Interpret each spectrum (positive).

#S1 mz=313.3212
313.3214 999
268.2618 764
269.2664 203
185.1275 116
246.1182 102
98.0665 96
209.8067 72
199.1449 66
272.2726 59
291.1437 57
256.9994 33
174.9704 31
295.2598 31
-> Best ion formula, uncertain: C19H41N2O+. RT = 318 s.
Peak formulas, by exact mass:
- m/z 313.3214 precursor
- m/z 268.2618 C17H34NO+ loss of C2H7N
Structure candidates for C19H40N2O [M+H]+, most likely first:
- N-[2-(dimethylamino)ethyl]pentadecanamide, CCCCCCCCCCCCCCC(=O)NCCN(C)C (13%)
- N-[3-(dimethylamino)propyl]tetradecanamide, CCCCCCCCCCCCCC(=O)NCCCN(C)C (9%)
- N-[2-(dimethylamino)ethyl]-N-methyltetradecanamide, CCCCCCCCCCCCCC(=O)N(C)CCN(C)C (4%)
- something else (74%)

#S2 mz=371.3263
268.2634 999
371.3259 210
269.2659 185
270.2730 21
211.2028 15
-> Best ion formula, uncertain: C21H43N2O3+. RT = 318 s.
Peak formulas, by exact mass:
- m/z 371.3259 precursor
- m/z 268.2634 C17H34NO+ loss of C4H9NO2

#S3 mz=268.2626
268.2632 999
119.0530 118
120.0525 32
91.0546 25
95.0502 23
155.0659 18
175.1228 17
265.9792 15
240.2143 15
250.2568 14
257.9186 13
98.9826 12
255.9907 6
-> Best ion formula, uncertain: C17H34NO+. This scan alone may not settle the call. RT = 318 s

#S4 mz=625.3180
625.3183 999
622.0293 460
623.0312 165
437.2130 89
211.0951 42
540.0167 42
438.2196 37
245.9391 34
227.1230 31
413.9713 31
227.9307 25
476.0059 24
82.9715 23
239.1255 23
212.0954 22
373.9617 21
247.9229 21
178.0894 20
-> Best ion formula, uncertain: C30H50NaO12+. This scan alone may not settle the call. RT = 319 s

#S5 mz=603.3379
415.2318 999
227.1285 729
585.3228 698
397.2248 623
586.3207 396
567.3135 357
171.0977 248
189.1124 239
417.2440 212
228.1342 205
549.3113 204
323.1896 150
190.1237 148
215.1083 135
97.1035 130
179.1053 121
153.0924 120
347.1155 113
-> Best ion formula, uncertain: C30H51O12+. RT = 319 s.
Peak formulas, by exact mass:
- m/z 585.3228 C30H49O11+ loss of H2O
- m/z 567.3135 C30H47O10+ loss of 2 H2O
- m/z 415.2318 C21H35O8+ loss of C9H16O4
- m/z 397.2248 C21H33O7+
- m/z 347.1155 C11H23O12+
- m/z 227.1285 C12H19O4+
- m/z 189.1124 C9H17O4+
- m/z 179.1053 C11H15O2+

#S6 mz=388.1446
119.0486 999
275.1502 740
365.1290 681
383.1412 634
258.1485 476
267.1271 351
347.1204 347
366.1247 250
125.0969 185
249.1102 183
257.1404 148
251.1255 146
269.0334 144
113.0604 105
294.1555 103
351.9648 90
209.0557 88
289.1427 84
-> Low-mass fragments fit 125.0969 C8H13O+, 113.0604 C6H9O2+. RT = 320 s

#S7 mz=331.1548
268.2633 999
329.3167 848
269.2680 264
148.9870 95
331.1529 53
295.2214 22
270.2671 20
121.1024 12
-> Best ion formula, uncertain: C14H28NaO5S+. Another ion of the same compound would help confirm this. Some main peaks are unassigned, so the spectrum may be mixed. RT = 321 s

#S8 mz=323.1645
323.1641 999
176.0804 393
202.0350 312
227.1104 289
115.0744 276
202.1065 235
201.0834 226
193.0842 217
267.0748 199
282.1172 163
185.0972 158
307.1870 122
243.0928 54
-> Best ion formula, uncertain: C21H23O3+. This scan alone may not settle the call. Some main peaks are unassigned, so the spectrum may be mixed. RT = 321 s

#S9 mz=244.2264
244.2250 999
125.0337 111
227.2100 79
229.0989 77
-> Best ion formula, uncertain: C14H30NO2+. RT = 323 s

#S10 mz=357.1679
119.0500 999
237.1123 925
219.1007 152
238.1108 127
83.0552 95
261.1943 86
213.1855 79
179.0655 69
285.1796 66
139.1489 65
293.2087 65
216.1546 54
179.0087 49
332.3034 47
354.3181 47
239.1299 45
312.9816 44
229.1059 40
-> Best ion formula, uncertain: C21H25O5+. This scan alone may not settle the call. RT = 330 s.
Peak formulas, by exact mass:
- m/z 237.1123 C13H17O4+ loss of C8H8O
- m/z 229.1059 C11H17O5+ loss of C10H8
- m/z 219.1007 C13H15O3+ loss of C8H10O2
- m/z 139.1489 C10H19+
- m/z 119.0500 C8H7O+

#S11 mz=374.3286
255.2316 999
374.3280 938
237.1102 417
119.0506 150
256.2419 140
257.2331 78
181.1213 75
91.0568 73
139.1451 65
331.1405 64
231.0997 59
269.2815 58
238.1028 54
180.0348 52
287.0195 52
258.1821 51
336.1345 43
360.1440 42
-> Best ion formula, uncertain: C21H44NO4+. This scan alone may not settle the call. RT = 331 s.
Peak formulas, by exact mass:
- m/z 374.3280 precursor
- m/z 255.2316 C16H31O2+ loss of C5H13NO2
- m/z 181.1213 C11H17O2+ loss of C10H27NO2

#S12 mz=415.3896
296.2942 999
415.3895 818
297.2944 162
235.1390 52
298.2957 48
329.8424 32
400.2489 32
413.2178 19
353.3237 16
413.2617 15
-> Candidate ion formulas, none certain: C24H51N2O3+ 0.08. RT = 335 s

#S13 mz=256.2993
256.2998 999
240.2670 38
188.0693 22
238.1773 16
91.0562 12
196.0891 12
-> The ion is C17H38N+. RT = 336 s

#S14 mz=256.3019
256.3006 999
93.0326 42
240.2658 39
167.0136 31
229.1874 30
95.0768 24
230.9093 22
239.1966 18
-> Best ion formula, uncertain: C17H38N+. This scan alone may not settle the call. RT = 337 s

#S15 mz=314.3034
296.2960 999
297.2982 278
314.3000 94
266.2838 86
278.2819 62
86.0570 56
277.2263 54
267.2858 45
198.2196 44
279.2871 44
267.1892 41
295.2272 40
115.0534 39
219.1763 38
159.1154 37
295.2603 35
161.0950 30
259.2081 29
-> A weak lead: SPB 19:1;O2, C19H39NO2, [M+H]+. This scan alone may not settle the call. RT = 343 s.
Peak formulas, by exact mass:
- m/z 296.2960 C19H38NO+ loss of H2O
- m/z 278.2819 C19H36N+ loss of 2 H2O
- m/z 266.2838 C18H36N+ loss of CH4O2

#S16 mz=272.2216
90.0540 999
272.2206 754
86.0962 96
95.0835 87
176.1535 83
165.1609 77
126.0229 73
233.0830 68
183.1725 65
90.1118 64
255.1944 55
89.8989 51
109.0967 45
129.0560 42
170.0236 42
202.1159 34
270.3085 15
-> Likely formula C15H29NO3 ([M+H]+, ion C15H30NO3+). Likely class: Carboxylic acids and derivatives. This scan alone may not settle the call. RT = 346 s.
Peak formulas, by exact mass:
- m/z 272.2206 precursor
- m/z 255.1944 C15H27O3+ loss of NH3
- m/z 90.0540 C3H8NO2+ loss of C12H22O
- m/z 86.0962 C5H12N+ loss of C10H18O3
Structure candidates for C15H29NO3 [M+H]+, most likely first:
- 2-(dodecanoylamino)propanoic acid, CCCCCCCCCCCC(=O)NC(C)C(=O)O (11%)
- N-Dodecanoyl-N-methylglycine, CCCCCCCCCCCC(=O)N(C)CC(=O)O (4%)
- something else (85%)

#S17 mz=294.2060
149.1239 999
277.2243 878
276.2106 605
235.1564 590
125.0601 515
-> The ion is C15H29NNaO3+. Another ion of the same compound would help confirm this. RT = 346 s

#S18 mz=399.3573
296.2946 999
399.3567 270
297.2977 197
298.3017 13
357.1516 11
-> [M+H]+ of C23H46N2O3; probably pendecamaine, CCCCCCCCCCCCCCCC(=O)NCCC[N+](C)(C)CC(=O)[O-] or a near isomer. Likely class: Carboxylic acids and derivatives. RT = 351 s.
Peak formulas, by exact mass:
- m/z 399.3567 precursor
- m/z 296.2946 C19H38NO+ loss of C4H9NO2
Structure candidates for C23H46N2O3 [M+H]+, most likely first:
- pendecamaine, CCCCCCCCCCCCCCCC(=O)NCCC[N+](C)(C)CC(=O)[O-] (80%)
- something else (20%)

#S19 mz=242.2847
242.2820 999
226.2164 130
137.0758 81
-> Best ion formula, uncertain: C16H36N+. This scan alone may not settle the call. RT = 353 s

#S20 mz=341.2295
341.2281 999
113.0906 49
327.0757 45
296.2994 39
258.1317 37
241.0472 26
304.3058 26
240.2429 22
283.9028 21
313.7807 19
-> Best ion formula, uncertain: C17H34NaO5+. Another ion of the same compound would help confirm this. RT = 354 s

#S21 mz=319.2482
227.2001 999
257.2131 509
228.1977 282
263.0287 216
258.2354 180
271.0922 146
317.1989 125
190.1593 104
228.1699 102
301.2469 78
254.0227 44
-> Best ion formula, uncertain: C17H35O5+. This scan alone may not settle the call. RT = 354 s

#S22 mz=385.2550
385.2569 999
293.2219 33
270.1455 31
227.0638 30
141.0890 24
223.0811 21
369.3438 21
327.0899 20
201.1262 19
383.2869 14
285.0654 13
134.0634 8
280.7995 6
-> Best ion formula, uncertain: C19H38NaO6+. Another ion of the same compound would help confirm this. RT = 355 s

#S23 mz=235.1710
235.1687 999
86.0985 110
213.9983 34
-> Best ion formula, uncertain: C15H23O2+. May be an in-source fragment. RT = 355 s

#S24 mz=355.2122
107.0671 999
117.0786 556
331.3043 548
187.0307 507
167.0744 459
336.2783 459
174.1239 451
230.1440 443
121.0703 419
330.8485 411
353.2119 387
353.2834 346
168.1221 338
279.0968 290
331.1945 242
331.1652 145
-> Best ion formula, uncertain: C16H35O6S+. This scan alone may not settle the call. Some main peaks are unassigned, so the spectrum may be mixed. RT = 356 s

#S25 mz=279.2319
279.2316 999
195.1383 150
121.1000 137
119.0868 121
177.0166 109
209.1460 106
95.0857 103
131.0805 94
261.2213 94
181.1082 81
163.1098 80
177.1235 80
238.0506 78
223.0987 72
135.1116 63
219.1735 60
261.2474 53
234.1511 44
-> The ion is C18H31O2+. RT = 357 s

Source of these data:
Organism: Homo sapiens
Acquired on: maXis
Study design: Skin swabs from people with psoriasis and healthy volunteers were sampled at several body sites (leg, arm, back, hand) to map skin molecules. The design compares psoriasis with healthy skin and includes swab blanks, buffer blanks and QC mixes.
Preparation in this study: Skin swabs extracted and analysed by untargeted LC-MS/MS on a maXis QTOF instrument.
Material: skin swab
Clinical group: psoriasis
Study: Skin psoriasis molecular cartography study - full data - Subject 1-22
